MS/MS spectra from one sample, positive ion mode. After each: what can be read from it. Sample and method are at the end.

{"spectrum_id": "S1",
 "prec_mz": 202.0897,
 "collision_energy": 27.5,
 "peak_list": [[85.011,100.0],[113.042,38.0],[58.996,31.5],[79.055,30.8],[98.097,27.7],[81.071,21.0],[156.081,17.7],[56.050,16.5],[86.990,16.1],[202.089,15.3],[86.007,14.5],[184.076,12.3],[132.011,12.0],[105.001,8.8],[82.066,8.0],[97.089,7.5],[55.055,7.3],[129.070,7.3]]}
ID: Ion C9H16NO2S+, likely [M+H]+ of C9H15NO2S; structure open. Estimated probability 0.73.
Candidates for C9H15NO2S [M+H]+, with the chance of each: C=CCCCC1NC(C(=O)O)CS1 (in silico): 0.14; other: 0.86
Assigned peaks: 55.055: C4H7+ (C5H9NO2S lost); 56.050: C3H6N+ (C6H10O2S lost); 58.996: C2H3S+ (C7H13NO2 lost); 79.055: C6H7+ (C3H9NO2S lost); 81.071: C6H9+ (C3H7NO2S lost); 82.066: C5H8N+ (C4H8O2S lost); 85.011: C4H5S+ (C5H11NO2 lost); 86.007: C3H4NS+ (C6H12O2 lost); 86.990: C3H3OS+ (C6H13NO lost); 98.097: C6H12N+ (C3H4O2S lost); 105.001: C3H5O2S+ (C6H11N lost); 113.042: C6H9S+ (C3H7NO2 lost); 132.011: C4H6NO2S+ (C5H10 lost); 202.089: C9H16NO2S+ (precursor)

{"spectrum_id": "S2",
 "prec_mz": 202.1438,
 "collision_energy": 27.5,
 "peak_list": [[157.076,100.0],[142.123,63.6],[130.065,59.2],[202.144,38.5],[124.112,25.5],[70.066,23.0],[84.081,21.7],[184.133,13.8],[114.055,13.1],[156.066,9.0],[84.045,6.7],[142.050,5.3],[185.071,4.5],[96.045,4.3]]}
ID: Composition C10H20NO3+; not identified further. Estimated probability 0.97.
Assigned peaks: 70.066: C4H8N+ (C6H12O3 lost); 84.045: C4H6NO+ (C6H14O2 lost); 84.081: C5H10N+ (C5H10O3 lost); 96.045: C5H6NO+ (C5H14O2 lost); 114.055: C5H8NO2+ (C5H12O lost); 124.112: C8H14N+ (C2H6O3 lost); 142.123: C8H16NO+ (C2H4O2 lost); 184.133: C10H18NO2+ (H2O lost); 202.144: C10H20NO3+ (precursor)

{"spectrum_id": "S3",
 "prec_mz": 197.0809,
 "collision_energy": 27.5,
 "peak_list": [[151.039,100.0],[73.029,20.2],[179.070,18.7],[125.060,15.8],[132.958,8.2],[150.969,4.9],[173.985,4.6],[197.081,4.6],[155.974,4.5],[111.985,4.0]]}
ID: [M+H]+ of C10H12O4; best candidate, uncertain: beta-Hydroxypropiovanillone, COc1cc(C(=O)CCO)ccc1O. Class: Organooxygen compounds. Estimated probability 0.62.
Candidates for C10H12O4 [M+H]+, with the chance of each: beta-Hydroxypropiovanillone, COc1cc(C(=O)CCO)ccc1O: 0.62; other: 0.38
Assigned peaks: 73.029: C3H5O2+ (C7H8O2 lost); 125.060: C7H9O2+ (C3H4O2 lost); 151.039: C8H7O3+ (C2H6O lost); 179.070: C10H11O3+ (H2O lost); 197.081: C10H13O4+ (precursor)

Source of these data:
Organism listed for the study: Tamarindus indica
MS platform: Q Exactive
Dataset: Reference metabolome of Tamarindus indica, several tissues, redundant spectra removed
